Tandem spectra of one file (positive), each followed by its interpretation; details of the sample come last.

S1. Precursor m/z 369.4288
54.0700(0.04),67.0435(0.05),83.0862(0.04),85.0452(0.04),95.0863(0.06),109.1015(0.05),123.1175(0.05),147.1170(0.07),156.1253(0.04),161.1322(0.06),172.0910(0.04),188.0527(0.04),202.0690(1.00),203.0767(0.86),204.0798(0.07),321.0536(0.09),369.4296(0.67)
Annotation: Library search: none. Formula: undetermined. Low-mass fragments fit 147.1170 C11H15+, 109.1015 C8H13+, 95.0863 C7H11+. It comes off at 43.8 min.

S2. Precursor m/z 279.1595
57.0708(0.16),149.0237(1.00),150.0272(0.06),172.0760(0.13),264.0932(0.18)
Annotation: [M+H]+ of C16H22O4; best candidate, uncertain: MEHP, CCCCC(CC)COC(=O)c1ccccc1C(=O)O. A better scan would help confirm this. It comes off at 43.8 min.
Annotated peaks: m/z 149.0237 C8H5O3+ | m/z 57.0708 C4H9+
Structure candidates for C16H22O4 [M+H]+, most likely first: MEHP, CCCCC(CC)COC(=O)c1ccccc1C(=O)O: 0.62 | Octyl hydrogen phthalate, CCCCCCCCOC(=O)c1ccccc1C(=O)O: 0.03 | none of these: 0.35

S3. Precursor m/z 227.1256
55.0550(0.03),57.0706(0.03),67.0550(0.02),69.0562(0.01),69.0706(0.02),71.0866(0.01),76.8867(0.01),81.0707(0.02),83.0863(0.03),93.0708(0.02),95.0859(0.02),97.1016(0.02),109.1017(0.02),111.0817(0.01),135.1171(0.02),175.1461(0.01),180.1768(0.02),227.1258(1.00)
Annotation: Tentative composition C10H20NaO4+. The call may need more than this one scan. It comes off at 43.8 min.
Annotated peaks: m/z 227.1258 precursor | m/z 135.1171 C10H15+ loss of H5NaO4 | m/z 111.0817 C7H11O+ | m/z 109.1017 C8H13+ | m/z 97.1016 C7H13+ | m/z 95.0859 C7H11+ | m/z 93.0708 C7H9+ | m/z 83.0863 C6H11+ | m/z 81.0707 C6H9+ | m/z 71.0866 C5H11+ | m/z 69.0706 C5H9+ | m/z 67.0550 C5H7+ | m/z 57.0706 C4H9+ | m/z 55.0550 C4H7+

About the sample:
Source given for the study: environmental samples
Sample: method: amino acid targeted analysis; material: fracking fluid
Dataset: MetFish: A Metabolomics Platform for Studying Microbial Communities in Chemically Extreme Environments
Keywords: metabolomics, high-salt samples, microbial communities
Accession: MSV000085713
